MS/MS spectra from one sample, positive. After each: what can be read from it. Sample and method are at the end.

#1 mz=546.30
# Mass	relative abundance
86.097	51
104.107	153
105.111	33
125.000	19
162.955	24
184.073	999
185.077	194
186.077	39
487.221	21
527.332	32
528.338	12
Low-mass fragments fit 104.107 C5H14NO+, 86.097 C5H12N+. RT = 939 s

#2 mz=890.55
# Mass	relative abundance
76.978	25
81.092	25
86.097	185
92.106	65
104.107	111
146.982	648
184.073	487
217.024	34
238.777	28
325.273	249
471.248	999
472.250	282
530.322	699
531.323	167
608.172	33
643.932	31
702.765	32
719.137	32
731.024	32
Low-mass fragments fit 104.107 C5H14NO+, 86.097 C5H12N+. RT = 940 s

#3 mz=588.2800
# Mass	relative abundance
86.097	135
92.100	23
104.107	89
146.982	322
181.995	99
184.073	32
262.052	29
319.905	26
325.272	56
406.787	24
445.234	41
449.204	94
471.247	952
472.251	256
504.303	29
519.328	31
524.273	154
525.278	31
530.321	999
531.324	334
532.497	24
Low-mass fragments fit 104.107 C5H14NO+, 86.097 C5H12N+. RT = 940 s

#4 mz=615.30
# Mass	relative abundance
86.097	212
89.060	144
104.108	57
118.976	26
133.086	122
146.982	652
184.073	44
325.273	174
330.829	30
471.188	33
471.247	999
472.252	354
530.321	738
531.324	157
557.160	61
Low-mass fragments fit 104.108 C5H14NO+, 89.060 C4H9O2+, 86.097 C5H12N+. RT = 940 s

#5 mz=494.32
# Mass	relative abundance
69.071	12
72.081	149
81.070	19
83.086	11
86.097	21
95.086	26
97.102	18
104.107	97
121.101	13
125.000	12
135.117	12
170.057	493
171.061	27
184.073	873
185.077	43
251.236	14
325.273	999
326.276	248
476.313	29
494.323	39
Low-mass fragments fit 104.107 C5H14NO+, 72.081 C4H10N+. RT = 941 s

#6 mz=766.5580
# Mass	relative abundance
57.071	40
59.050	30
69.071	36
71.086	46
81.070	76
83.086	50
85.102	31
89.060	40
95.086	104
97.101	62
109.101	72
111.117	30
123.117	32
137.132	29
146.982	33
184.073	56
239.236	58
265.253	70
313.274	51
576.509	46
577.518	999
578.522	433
Low-mass fragments fit 109.101 C8H13+, 97.101 C7H13+, 95.086 C7H11+, 81.070 C6H9+. RT = 941 s

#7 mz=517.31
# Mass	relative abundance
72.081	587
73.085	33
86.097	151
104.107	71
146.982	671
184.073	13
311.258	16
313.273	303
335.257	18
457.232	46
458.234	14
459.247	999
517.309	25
Low-mass fragments fit 104.107 C5H14NO+, 86.097 C5H12N+, 72.081 C4H10N+. RT = 941 s

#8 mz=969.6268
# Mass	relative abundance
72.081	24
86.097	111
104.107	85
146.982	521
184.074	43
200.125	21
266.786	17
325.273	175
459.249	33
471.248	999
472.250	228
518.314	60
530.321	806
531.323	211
Low-mass fragments fit 104.107 C5H14NO+, 86.097 C5H12N+. RT = 942 s

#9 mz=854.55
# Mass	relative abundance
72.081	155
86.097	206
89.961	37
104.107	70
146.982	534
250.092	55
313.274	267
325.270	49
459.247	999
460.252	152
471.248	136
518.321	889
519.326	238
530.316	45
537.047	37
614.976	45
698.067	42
Low-mass fragments fit 104.107 C5H14NO+, 86.097 C5H12N+, 72.081 C4H10N+. RT = 942 s

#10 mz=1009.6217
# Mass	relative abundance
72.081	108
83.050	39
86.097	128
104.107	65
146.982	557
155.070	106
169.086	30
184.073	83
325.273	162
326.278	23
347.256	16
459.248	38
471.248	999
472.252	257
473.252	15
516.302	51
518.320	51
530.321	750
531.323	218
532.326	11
Low-mass fragments fit 104.107 C5H14NO+, 86.097 C5H12N+, 72.081 C4H10N+. RT = 946 s

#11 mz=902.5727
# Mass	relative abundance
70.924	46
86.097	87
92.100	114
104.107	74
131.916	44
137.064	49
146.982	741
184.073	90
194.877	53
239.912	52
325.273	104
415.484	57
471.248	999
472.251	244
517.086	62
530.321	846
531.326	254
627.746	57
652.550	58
Low-mass fragments fit 104.107 C5H14NO+, 86.097 C5H12N+. RT = 947 s

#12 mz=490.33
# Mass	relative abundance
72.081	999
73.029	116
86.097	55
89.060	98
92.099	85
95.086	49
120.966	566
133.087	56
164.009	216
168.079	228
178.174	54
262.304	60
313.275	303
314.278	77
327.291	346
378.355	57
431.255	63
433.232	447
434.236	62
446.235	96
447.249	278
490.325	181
Low-mass fragments fit 133.087 C6H13O3+, 89.060 C4H9O2+, 72.081 C4H10N+. RT = 947 s

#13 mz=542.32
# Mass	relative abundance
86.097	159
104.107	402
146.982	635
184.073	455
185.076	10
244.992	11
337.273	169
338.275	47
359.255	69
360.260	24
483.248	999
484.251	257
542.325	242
Low-mass fragments fit 104.107 C5H14NO+, 86.097 C5H12N+. RT = 948 s

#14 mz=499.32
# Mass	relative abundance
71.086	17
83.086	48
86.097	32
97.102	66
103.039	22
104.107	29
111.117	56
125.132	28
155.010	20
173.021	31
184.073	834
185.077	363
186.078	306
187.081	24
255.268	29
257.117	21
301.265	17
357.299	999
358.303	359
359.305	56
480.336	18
Low-mass fragments fit 111.117 C8H15+, 97.102 C7H13+. RT = 948 s

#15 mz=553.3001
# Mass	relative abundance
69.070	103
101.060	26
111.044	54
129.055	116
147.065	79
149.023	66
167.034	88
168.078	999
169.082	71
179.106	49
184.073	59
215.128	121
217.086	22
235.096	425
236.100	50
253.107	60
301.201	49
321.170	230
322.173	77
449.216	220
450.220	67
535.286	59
Low-mass fragments fit 149.023 C8H5O3+, 129.055 C6H9O3+, 111.044 C6H7O2+, 69.070 C5H9+. RT = 948 s

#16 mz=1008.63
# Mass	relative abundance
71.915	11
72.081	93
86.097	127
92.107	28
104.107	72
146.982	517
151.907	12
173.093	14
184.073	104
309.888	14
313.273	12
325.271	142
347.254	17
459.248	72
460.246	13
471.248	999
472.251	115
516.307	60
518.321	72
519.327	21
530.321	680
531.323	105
Low-mass fragments fit 104.107 C5H14NO+, 86.097 C5H12N+, 72.081 C4H10N+. RT = 949 s

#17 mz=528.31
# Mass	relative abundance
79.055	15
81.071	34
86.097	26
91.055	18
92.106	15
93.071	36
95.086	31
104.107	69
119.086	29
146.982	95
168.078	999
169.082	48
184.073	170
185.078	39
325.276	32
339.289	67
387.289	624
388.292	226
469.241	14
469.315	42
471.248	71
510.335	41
Low-mass fragments fit 104.107 C5H14NO+. RT = 949 s

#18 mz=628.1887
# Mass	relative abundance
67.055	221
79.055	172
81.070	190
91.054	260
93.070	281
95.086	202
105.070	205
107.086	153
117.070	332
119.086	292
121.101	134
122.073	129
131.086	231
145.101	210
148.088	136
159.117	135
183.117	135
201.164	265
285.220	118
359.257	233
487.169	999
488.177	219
Low-mass fragments fit 131.086 C10H11+, 119.086 C9H11+, 117.070 C9H9+, 105.070 C8H9+, 95.086 C7H11+, 93.070 C7H9+, 91.054 C7H7+, 67.055 C5H7+. RT = 950 s

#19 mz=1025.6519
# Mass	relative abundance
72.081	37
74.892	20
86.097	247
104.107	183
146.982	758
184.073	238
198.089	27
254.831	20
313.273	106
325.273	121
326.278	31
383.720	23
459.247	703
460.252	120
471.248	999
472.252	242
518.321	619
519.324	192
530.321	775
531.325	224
Low-mass fragments fit 104.107 C5H14NO+, 86.097 C5H12N+. RT = 950 s

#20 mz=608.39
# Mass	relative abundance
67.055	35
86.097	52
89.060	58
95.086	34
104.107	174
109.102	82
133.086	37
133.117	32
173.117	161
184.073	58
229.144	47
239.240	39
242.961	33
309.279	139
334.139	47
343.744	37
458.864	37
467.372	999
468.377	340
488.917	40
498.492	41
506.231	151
Low-mass fragments fit 109.102 C8H13+, 104.107 C5H14NO+, 89.060 C4H9O2+, 86.097 C5H12N+. RT = 953 s

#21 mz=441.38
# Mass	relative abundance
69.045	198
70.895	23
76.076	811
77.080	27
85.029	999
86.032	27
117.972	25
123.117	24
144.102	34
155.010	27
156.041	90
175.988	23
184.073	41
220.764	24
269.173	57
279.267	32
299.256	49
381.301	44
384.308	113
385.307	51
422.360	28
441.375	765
Low-mass fragments fit 85.029 C4H5O2+, 76.076 C3H10NO+, 69.045 C3H5N2+. RT = 956 s

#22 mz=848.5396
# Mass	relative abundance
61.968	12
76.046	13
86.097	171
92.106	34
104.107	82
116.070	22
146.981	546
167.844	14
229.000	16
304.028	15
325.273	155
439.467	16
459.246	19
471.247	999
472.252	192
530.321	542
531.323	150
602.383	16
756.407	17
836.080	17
Low-mass fragments fit 104.107 C5H14NO+, 86.097 C5H12N+. RT = 957 s

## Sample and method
Sample origin: Theonella swinhoei
Acquired on: Q Exactive
Preparation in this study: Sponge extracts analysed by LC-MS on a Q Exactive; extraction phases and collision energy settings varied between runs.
Sample: material: sponge tissue
Dataset: Theonella swinhoei (white chemotype)
